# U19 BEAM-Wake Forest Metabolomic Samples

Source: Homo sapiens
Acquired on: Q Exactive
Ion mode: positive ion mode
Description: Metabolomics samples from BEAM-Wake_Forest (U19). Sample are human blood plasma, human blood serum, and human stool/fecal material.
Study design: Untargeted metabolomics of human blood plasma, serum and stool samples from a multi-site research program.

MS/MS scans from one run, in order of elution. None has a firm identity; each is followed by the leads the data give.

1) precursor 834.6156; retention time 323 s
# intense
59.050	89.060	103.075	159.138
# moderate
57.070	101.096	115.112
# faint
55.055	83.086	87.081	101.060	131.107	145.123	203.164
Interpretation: Likely formula C41H84O15 ([M+NH4]+, ion C41H88NO15+).
Assigned peaks: 203.164 C11H23O3+ | 159.138 C9H19O2+ | 145.123 C8H17O2+ | 131.107 C7H15O2+ | 115.112 C7H15O+ | 103.075 C5H11O2+ | 101.096 C6H13O+ | 101.060 C5H9O2+ | 89.060 C4H9O2+ | 87.081 C5H11O+ | 83.086 C6H11+ | 59.050 C3H7O+ | 57.070 C4H9+ | 55.055 C4H7+

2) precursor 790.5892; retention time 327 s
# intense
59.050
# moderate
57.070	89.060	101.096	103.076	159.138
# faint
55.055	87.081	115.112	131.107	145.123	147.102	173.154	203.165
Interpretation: Likely formula C39H80O14 ([M+NH4]+, ion C39H84NO14+).
Assigned peaks: 203.165 C11H23O3+ | 173.154 C10H21O2+ | 159.138 C9H19O2+ | 147.102 C7H15O3+ | 145.123 C8H17O2+ | 131.107 C7H15O2+ | 115.112 C7H15O+ | 103.076 C5H11O2+ | 101.096 C6H13O+ | 89.060 C4H9O2+ | 87.081 C5H11O+ | 59.050 C3H7O+ | 57.070 C4H9+ | 55.055 C4H7+

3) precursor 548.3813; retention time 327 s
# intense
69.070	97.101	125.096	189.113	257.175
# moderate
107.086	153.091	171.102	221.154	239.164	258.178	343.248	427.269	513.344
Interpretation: Likely formula C28H50O9 ([M+NH4]+, ion C28H54NO9+).
Assigned peaks: 513.344 C28H49O8+ (H2O + NH3 lost) | 343.248 C19H35O5+ | 257.175 C14H25O4+ | 239.164 C14H23O3+ | 221.154 C14H21O2+ | 189.113 C9H17O4+ | 171.102 C9H15O3+ | 153.091 C9H13O2+ | 125.096 C8H13O+ | 107.086 C8H11+ | 97.101 C7H13+ | 69.070 C5H9+

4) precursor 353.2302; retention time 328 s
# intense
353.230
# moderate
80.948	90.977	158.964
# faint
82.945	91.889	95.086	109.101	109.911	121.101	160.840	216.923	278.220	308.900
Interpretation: The ion is C18H34NaO5+. This ion alone may not settle the call.

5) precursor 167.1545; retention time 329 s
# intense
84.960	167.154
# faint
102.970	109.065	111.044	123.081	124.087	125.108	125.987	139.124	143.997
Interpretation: Best ion formula, uncertain: C10H19N2+. This spectrum alone may not be enough to confirm it.

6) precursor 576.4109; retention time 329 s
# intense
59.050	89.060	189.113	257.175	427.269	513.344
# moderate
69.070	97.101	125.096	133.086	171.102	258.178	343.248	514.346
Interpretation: Likely formula C30H54O9 ([M+NH4]+, ion C30H58NO9+).
Assigned peaks: 513.344 C28H49O8+ (C2H9NO lost) | 343.248 C19H35O5+ | 257.175 C14H25O4+ | 189.113 C9H17O4+ | 171.102 C9H15O3+ | 133.086 C6H13O3+ | 125.096 C8H13O+ | 97.101 C7H13+ | 89.060 C4H9O2+ | 69.070 C5H9+ | 59.050 C3H7O+

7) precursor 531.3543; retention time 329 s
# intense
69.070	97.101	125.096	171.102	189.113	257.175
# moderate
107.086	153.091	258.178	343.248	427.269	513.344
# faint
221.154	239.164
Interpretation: Best ion formula, uncertain: C28H51O9+.
Assigned peaks: 513.344 C28H49O8+ (H2O lost) | 427.269 C23H39O7+ (C5H12O2 lost) | 343.248 C19H35O5+ (C9H16O4 lost) | 257.175 C14H25O4+ | 239.164 C14H23O3+ | 221.154 C14H21O2+ | 189.113 C9H17O4+ | 171.102 C9H15O3+ | 153.091 C9H13O2+ | 125.096 C8H13O+ | 107.086 C8H11+ | 97.101 C7H13+ | 69.070 C5H9+
Ranked candidates for C28H50O9 [M+H]+: CC(C)(CO)COC(=O)CCCCCCCC(=O)OCC(C)(C)COC(=O)CCCCCCCC(=O)O (in silico) (10%) | other (90%)

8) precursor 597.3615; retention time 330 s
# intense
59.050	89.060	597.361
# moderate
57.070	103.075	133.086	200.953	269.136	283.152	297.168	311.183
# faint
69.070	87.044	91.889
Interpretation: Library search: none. Formula: undetermined. By mass alone: 133.086 C6H13O3+, 103.075 C5H11O2+, 89.060 C4H9O2+, 87.044 C4H7O2+, 69.070 C5H9+, 59.050 C3H7O+, 57.070 C4H9+. Possible markers: 133.086 (polyethylene glycol unit), 89.060 (polyethylene glycol unit).

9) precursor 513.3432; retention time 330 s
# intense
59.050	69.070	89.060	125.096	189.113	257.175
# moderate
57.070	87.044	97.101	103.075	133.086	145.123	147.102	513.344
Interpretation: Best ion formula, uncertain: C28H49O8+. This spectrum alone may not be enough to confirm it.
Assigned peaks: 513.344 precursor | 257.175 C14H25O4+ | 189.113 C9H17O4+ | 147.102 C7H15O3+ | 145.123 C8H17O2+ | 125.096 C8H13O+ | 103.075 C5H11O2+ | 97.101 C7H13+ | 87.044 C4H7O2+ | 69.070 C5H9+ | 59.050 C3H7O+ | 57.070 C4H9+

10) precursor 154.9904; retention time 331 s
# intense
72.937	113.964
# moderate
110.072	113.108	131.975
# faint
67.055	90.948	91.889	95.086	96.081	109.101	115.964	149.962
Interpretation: Likely iron adduct ion: FeC4H7N2O+.

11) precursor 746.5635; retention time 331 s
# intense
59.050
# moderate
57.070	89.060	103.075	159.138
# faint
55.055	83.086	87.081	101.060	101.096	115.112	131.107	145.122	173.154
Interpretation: Likely formula C37H76O13 ([M+NH4]+, ion C37H80NO13+).
Assigned peaks: 173.154 C10H21O2+ | 159.138 C9H19O2+ | 145.122 C8H17O2+ | 131.107 C7H15O2+ | 115.112 C7H15O+ | 103.075 C5H11O2+ | 101.096 C6H13O+ | 101.060 C5H9O2+ | 89.060 C4H9O2+ | 87.081 C5H11O+ | 59.050 C3H7O+ | 57.070 C4H9+ | 55.055 C4H7+

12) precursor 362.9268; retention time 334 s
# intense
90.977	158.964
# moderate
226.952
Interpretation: Likely salt cluster ion: C5H5O10Na6+.

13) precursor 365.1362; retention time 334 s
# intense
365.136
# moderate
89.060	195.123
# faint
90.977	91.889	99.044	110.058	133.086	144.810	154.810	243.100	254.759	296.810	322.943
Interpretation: The ion is C20H22NaO5+. A better scan would help confirm this.

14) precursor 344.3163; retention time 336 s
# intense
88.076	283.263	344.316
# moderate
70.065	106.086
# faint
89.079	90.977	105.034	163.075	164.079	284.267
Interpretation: [M+H]+ of C20H41NO3; a weak lead is N,N-bis(2-hydroxyethyl)hexadecanamide, CCCCCCCCCCCCCCCC(=O)N(CCO)CCO or something close to it.
Assigned peaks: 344.316 precursor | 283.263 C18H35O2+ (C2H7NO lost) | 106.086 C4H12NO2+ | 88.076 C4H10NO+ | 70.065 C4H8N+
Ranked candidates for C20H41NO3 [M+H]+: N,N-bis(2-hydroxyethyl)hexadecanamide, CCCCCCCCCCCCCCCC(=O)N(CCO)CCO (65%) | 2-(2-hydroxyethylamino)ethyl hexadecanoate, CCCCCCCCCCCCCCCC(=O)OCCNCCO (in silico) (4%) | other (31%)

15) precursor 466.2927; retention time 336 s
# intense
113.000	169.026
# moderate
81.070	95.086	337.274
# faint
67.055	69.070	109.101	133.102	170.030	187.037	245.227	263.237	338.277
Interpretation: [M+NH4]+ of C22H41O7P; a weak lead is CCCCCC=CCC=CCCCCCCCC(=O)OCC(O)COP(=O)(O)OC or something close to it.
Assigned peaks: 337.274 C21H37O3+ (CH8NO4P lost) | 263.237 C18H31O+ | 245.227 C18H29+ | 187.037 C4H12O6P+ | 169.026 C4H10O5P+ | 113.000 CH6O4P+ | 109.101 C8H13+ | 95.086 C7H11+ | 81.070 C6H9+ | 69.070 C5H9+ | 67.055 C5H7+
Ranked candidates for C22H41O7P [M+NH4]+: CCCCCC=CCC=CCCCCCCCC(=O)OCC(O)COP(=O)(O)OC (58%) | other (42%)

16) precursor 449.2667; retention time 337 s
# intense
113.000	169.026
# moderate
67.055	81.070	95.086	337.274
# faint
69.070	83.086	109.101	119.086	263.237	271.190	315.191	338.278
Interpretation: [M+H]+ of C22H41O7P; a weak lead is CCCCCC=CCC=CCCCCCCCC(=O)OCC(O)COP(=O)(O)OC or something close to it.
Assigned peaks: 337.274 C21H37O3+ (CH5O4P lost) | 271.190 C15H27O4+ (C7H15O3P lost) | 263.237 C18H31O+ (C4H11O6P lost) | 169.026 C4H10O5P+ | 119.086 C9H11+ | 113.000 CH6O4P+ | 109.101 C8H13+ | 95.086 C7H11+ | 83.086 C6H11+ | 81.070 C6H9+ | 69.070 C5H9+ | 67.055 C5H7+
Ranked candidates for C22H41O7P [M+H]+: CCCCCC=CCC=CCCCCCCCC(=O)OCC(O)COP(=O)(O)OC (42%) | CCCCCC=CCC=CCCCCCCCC(=O)OC(CO)COP(=O)(O)OC (in silico) (5%) | other (53%)

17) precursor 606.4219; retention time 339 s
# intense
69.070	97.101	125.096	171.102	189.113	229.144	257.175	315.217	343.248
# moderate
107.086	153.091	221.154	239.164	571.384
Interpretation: Likely formula C31H56O10 ([M+NH4]+, ion C31H60NO10+).
Assigned peaks: 571.384 C31H55O9+ (H2O + NH3 lost) | 343.248 C19H35O5+ | 315.217 C17H31O5+ | 257.175 C14H25O4+ | 239.164 C14H23O3+ | 229.144 C12H21O4+ | 221.154 C14H21O2+ | 189.113 C9H17O4+ | 171.102 C9H15O3+ | 153.091 C9H13O2+ | 125.096 C8H13O+ | 107.086 C8H11+ | 97.101 C7H13+ | 69.070 C5H9+

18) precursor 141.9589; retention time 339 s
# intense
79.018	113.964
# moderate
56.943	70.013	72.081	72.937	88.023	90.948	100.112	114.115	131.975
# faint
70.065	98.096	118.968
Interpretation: Likely iron adduct ion: FeC3H4NO2+. A better scan would help confirm this.

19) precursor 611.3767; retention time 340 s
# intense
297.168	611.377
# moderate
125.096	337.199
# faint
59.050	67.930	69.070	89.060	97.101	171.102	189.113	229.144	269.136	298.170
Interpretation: Likely formula C31H56O10 ([M+Na]+, ion C31H56NaO10+).
Assigned peaks: 611.377 precursor | 337.199 C17H30NaO5+ | 297.168 C14H26NaO5+ | 269.136 C12H22NaO5+ | 229.144 C12H21O4+ | 189.113 C9H17O4+ | 171.102 C9H15O3+ | 125.096 C8H13O+ | 97.101 C7H13+ | 89.060 C4H9O2+ | 69.070 C5H9+ | 59.050 C3H7O+

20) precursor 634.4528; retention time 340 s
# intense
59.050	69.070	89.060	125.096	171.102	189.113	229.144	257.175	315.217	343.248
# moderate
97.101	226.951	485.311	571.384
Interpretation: Likely formula C33H60O10 ([M+NH4]+, ion C33H64NO10+).
Assigned peaks: 571.384 C31H55O9+ (C2H9NO lost) | 343.248 C19H35O5+ | 315.217 C17H31O5+ | 257.175 C14H25O4+ | 229.144 C12H21O4+ | 189.113 C9H17O4+ | 171.102 C9H15O3+ | 125.096 C8H13O+ | 97.101 C7H13+ | 89.060 C4H9O2+ | 69.070 C5H9+ | 59.050 C3H7O+

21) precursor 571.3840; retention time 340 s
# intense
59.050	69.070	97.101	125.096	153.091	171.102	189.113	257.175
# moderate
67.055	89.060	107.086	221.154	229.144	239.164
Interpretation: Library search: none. Formula candidates: C31H55O9+ (score 0.77, explains 100%). If right, neutral C31H54O9, [M+H]+. Under C31H55O9+: main product ions: 257.175 C14H25O4+, 239.164 C14H23O3+, 229.144 C12H21O4+, 221.154 C14H21O2+, 189.113 C9H17O4+, 171.102 C9H15O3+, 153.091 C9H13O2+, 125.096 C8H13O+, 107.086 C8H11+, 97.101 C7H13+, 69.070 C5H9+, 67.055 C5H7+, 59.050 C3H7O+.

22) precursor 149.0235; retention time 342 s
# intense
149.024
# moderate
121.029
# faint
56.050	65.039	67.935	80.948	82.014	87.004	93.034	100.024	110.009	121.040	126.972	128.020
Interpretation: The ion is C8H5O3+. A better scan would help confirm this.

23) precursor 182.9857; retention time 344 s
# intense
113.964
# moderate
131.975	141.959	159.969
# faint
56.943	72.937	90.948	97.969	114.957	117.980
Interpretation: Likely inorganic or metal-containing ion.

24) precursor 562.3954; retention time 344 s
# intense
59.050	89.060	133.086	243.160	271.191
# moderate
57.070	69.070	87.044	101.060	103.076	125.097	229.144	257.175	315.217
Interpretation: Best ion formula, uncertain: C29H56NO9+.
Assigned peaks: 315.217 C17H31O5+ | 271.191 C15H27O4+ | 257.175 C14H25O4+ | 243.160 C13H23O4+ | 229.144 C12H21O4+ | 133.086 C6H13O3+ | 125.097 C8H13O+ | 103.076 C5H11O2+ | 101.060 C5H9O2+ | 89.060 C4H9O2+ | 87.044 C4H7O2+ | 69.070 C5H9+ | 59.050 C3H7O+ | 57.070 C4H9+

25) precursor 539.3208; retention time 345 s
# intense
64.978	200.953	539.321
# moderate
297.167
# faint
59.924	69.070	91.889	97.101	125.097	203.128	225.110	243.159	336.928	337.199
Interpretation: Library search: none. Formula: undetermined. By mass alone: 125.097 C8H13O+, 97.101 C7H13+, 69.070 C5H9+.

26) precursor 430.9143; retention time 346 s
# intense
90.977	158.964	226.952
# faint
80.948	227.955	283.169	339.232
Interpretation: Likely salt cluster ion: C6H6O12Na7+.

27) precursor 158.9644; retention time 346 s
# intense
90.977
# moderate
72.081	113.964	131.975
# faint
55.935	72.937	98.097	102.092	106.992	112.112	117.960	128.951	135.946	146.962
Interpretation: Likely inorganic or metal-containing ion. A better scan would help confirm this.

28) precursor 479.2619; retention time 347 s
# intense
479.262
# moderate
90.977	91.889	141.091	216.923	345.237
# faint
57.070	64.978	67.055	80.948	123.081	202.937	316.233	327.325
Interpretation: The ion is C24H40NaO8+. This ion alone may not settle the call.

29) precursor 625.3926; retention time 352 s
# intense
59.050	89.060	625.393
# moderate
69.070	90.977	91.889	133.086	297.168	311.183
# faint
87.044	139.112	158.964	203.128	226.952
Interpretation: Likely formula C32H58O10 ([M+Na]+, ion C32H58NaO10+). This ion alone may not settle the call.
Assigned peaks: 625.393 precursor | 311.183 C15H28NaO5+ | 297.168 C14H26NaO5+ | 203.128 C10H19O4+ | 139.112 C9H15O+ | 133.086 C6H13O3+ | 89.060 C4H9O2+ | 87.044 C4H7O2+ | 69.070 C5H9+ | 59.050 C3H7O+
